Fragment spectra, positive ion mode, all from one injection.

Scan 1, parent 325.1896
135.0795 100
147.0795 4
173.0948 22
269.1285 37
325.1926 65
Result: Mass differences fit C4H8 to 269.1285. Candidate ion formulas, none certain: C18H30O3P+, score 0.10. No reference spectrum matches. Retention time: 781 s.

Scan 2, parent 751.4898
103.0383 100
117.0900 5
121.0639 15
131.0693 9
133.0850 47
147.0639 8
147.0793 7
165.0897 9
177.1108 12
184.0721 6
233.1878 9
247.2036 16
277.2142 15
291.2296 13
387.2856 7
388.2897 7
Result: By mass alone: 103.0383 C4H7O3+. Candidate ion formulas, none certain: C42H71O11+, score 0.09. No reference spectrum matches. Retention time: 783 s.

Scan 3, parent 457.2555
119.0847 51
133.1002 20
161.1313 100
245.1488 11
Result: Best ion formula, uncertain: C27H37O6+. This scan alone may not settle the call. Retention time: 790 s.
Annotated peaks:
  m/z 161.1313 C12H17+
  m/z 133.1002 C10H13+
  m/z 119.0847 C9H11+

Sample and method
Organism: Homo sapiens
Acquired on: LTQ Orbitrap Velos
Preparation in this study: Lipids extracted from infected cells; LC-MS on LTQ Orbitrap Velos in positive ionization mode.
Material: cells
Dose: MOI 5
Time: 72 h post-infection
Treatment: mock infection
Strain: 2B4
Method: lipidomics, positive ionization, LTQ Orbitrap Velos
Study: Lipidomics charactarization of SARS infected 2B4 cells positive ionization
